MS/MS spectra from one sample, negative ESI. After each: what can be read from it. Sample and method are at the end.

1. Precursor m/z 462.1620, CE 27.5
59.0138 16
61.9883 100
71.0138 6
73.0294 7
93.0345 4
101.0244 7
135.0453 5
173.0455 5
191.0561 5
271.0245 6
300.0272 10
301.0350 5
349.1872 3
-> Low-mass fragments fit 101.0244 C4H5O3-, 73.0294 C3H5O2-, 71.0138 C3H3O2-, 59.0138 C2H3O2-. No confident formula. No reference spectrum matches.

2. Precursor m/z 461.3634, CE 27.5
135.0817 3
163.0765 100 C10H11O2-
164.0797 3
285.0404 15
446.3399 4
461.3635 57 precursor
-> Tentatively Cc1c(C)c2c(c(C)c1O)CCC(C)(CCCC(C)CCCC(C)(O)CCCC(C)(C)O)O2 or a related isomer (C29H50O4, [M-H]-). Class: Prenol lipids. (p = 0.51).
Ranked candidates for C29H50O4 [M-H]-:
- Cc1c(C)c2c(c(C)c1O)CCC(C)(CCCC(C)CCCC(C)(O)CCCC(C)(C)O)O2 (0.17)
- Cc1c(C)c2c(c(C)c1O)CC(OO)C(C)(CCCC(C)CCCC(C)CCCC(C)C)O2 (0.12)
- CC1=C(C)C(=O)C(CCC(C)(O)CCCC(C)CCCC(C)CCCC(C)CO)=C(C)C1=O (0.09)
- other (0.62)

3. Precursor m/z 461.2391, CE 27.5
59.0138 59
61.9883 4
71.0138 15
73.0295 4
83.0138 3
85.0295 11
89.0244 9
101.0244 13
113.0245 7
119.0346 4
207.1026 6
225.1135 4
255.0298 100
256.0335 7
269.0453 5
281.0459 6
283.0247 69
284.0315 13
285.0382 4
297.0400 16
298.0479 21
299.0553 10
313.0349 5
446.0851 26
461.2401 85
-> Tentative composition C22H37O10-.

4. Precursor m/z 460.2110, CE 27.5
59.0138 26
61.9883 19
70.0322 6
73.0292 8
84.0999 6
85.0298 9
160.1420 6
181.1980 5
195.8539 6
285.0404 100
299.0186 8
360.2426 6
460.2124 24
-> Low-mass fragments fit 85.0298 C4H5O2-, 73.0292 C3H5O2-, 59.0138 C2H3O2-. No confident formula. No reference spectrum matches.

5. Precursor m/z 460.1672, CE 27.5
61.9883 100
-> Candidate ion formulas, none certain: C16H30NO14- (score 0.54, explains 93%); C29H22N3O3- (score 0.43, explains 93%). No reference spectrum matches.

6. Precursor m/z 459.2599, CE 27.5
59.0138 100 C2H3O2-
61.9883 3
71.0139 9 C3H3O2-
73.0295 4 C3H5O2-
85.0296 6 C4H5O2-
89.0245 5 C3H5O3-
101.0244 8 C4H5O3-
113.0244 4 C5H5O3-
399.2395 4
417.2498 6 C21H37O8- (loss of C2H2O)
-> Likely formula C23H40O9 ([M-H]-, ion C23H39O9-). (p = 0.74).

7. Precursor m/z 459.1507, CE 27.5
57.0345 15 C3H5O-
59.0138 25 C2H3O2-
61.9883 3
71.0138 8 C3H3O2-
85.0295 100 C4H5O2-
89.0243 5 C3H5O3-
101.0247 4
129.0195 11 C5H5O4-
147.0300 11 C5H7O5-
191.0197 43 C6H7O7-
209.0301 10 C6H9O8-
223.1339 5 C13H19O3-
267.1243 5 C14H19O5-
459.1478 11 precursor
-> Likely formula C20H28O12 ([M-H]-, ion C20H27O12-). (p = 0.87).

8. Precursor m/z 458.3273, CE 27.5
59.0138 100 C2H3O2-
398.3060 7
-> Likely formula C28H45NO4 ([M-H]-, ion C28H44NO4-). (p = 0.78).
Ranked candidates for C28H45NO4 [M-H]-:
- CC(=O)OC1CCC2(C)C(=CCC3C2CCC2(C)C(C(C)CNCCCC(=O)O)CCC32)C1 (0.12)
- other (0.88)

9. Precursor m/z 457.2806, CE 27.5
59.0138 79 C2H3O2-
61.9882 13
71.0138 56 C3H3O2-
89.0245 96 C3H5O3-
95.0142 8 C5H3O2-
101.0247 16 C4H5O3-
113.0245 19 C5H5O3-
119.0351 14 C4H7O4-
143.0344 9 C6H7O4-
179.0559 23 C6H11O6-
277.2173 100 C18H29O2-
278.2192 9
347.2185 8
-> Tentative composition C24H41O8-. Class: Fatty Acyls. (p = 0.76).

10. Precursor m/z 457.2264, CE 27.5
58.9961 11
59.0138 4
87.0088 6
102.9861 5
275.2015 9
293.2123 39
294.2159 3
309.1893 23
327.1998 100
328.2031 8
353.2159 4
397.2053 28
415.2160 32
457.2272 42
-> Neutral losses: C2H2O to 415.2160, C2H4O2 to 397.2053. Low-mass fragments fit 87.0088 C3H3O3-. Candidate ion formulas, none certain: C23H37O7S- (score 0.28, explains 82%). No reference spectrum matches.

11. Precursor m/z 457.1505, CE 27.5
226.0274 4
229.0509 3
242.0218 13
270.0169 76
271.0205 5
285.0405 29 C15H9O6-
298.0121 5
313.0353 75 C16H9O7-
314.0394 5
328.0588 100 C17H12O7-•
329.0622 7
457.1519 7 precursor
-> Tentative composition C24H25O9-. (p = 0.64).

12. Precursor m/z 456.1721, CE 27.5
59.0138 46 C2H3O2-
71.0138 31 C3H3O2-
85.0295 4 C4H5O2-
89.0244 52 C3H5O3-
101.0244 18 C4H5O3-
112.8967 5
113.0244 14 C5H5O3-
114.0561 23 C5H8NO2-
119.0349 17 C4H7O4-
143.0350 4 C6H7O4-
161.0451 5 C6H9O5-
179.0560 20 C6H11O6-
341.1085 100
342.1127 6
-> Composition C17H30NO13-; not identified further. (p = 0.97).

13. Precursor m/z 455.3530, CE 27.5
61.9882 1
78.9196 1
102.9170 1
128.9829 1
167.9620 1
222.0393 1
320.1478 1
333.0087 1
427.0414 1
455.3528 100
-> Tentative composition C30H47O3-.

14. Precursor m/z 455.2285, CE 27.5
59.0138 100 C2H3O2-
71.0138 9 C3H3O2-
73.0294 4
85.0296 3
89.0245 4
101.0244 6 C4H5O3-
113.0245 4
-> Tentative composition C23H35O9-. (p = 0.68).

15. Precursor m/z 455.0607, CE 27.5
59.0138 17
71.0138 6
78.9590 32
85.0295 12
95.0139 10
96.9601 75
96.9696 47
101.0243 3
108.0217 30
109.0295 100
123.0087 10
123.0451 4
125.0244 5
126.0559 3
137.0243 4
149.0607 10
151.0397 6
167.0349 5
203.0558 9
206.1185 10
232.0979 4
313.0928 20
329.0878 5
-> Low-mass fragments fit 125.0244 C6H5O3-, 109.0295 C6H5O2-, 95.0139 C5H3O2-, 85.0295 C4H5O2-, 71.0138 C3H3O2-, 59.0138 C2H3O2-. No confident formula. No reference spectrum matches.

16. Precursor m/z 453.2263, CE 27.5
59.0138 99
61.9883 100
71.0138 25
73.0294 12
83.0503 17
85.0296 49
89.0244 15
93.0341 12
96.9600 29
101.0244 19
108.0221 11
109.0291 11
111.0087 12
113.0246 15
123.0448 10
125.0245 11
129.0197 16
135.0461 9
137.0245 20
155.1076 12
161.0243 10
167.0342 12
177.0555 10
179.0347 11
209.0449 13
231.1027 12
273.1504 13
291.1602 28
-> Low-mass fragments fit 129.0197 C5H5O4-, 125.0245 C6H5O3-, 113.0246 C5H5O3-, 111.0087 C5H3O3-, 101.0244 C4H5O3-, 89.0244 C3H5O3-, 85.0296 C4H5O2-, 83.0503 C5H7O-, 73.0294 C3H5O2-, 71.0138 C3H3O2-, 59.0138 C2H3O2-. No confident formula. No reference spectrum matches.

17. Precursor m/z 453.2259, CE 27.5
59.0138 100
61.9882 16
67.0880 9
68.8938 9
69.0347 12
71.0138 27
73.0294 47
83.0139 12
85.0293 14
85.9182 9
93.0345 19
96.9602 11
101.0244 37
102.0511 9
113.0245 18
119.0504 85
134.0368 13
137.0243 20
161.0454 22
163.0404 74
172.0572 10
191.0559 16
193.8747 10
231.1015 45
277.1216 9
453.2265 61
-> Low-mass fragments fit 113.0245 C5H5O3-, 101.0244 C4H5O3-, 93.0345 C6H5O-, 85.0293 C4H5O2-, 83.0139 C4H3O2-, 73.0294 C3H5O2-, 71.0138 C3H3O2-, 69.0347 C4H5O-, 59.0138 C2H3O2-. No confident formula. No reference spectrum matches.

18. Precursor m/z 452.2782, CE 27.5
78.9591 100 O3P-
96.9696 8 H2O4P-
152.9959 18 C3H6O5P-
171.0065 24 C3H8O6P-
452.2783 62 precursor
-> [M-H]- of C21H44NO7P; probably GPNAE 16:0, CCCCCCCCCCCCCCCC(=O)NCCOP(=O)(O)OCC(O)CO or a near isomer. Class: Glycerophospholipids. (p = 0.79).
Ranked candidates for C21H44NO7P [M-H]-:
- GPNAE 16:0, CCCCCCCCCCCCCCCC(=O)NCCOP(=O)(O)OCC(O)CO (0.79)
- CCCCCCCCCCCCCCCC(=O)C(CN)OP(=O)(O)OCC(O)CO (0.09)
- other (0.12)

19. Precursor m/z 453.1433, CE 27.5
59.0138 3
79.9573 4
96.9601 94 HO4S-
241.0025 6 C6H9O8S-
453.1432 100 precursor
-> Tentative composition C18H29O11S-. (p = 0.51).

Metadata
Study organism: Zanthoxylum armatum
Acquired on: Q Exactive
Study: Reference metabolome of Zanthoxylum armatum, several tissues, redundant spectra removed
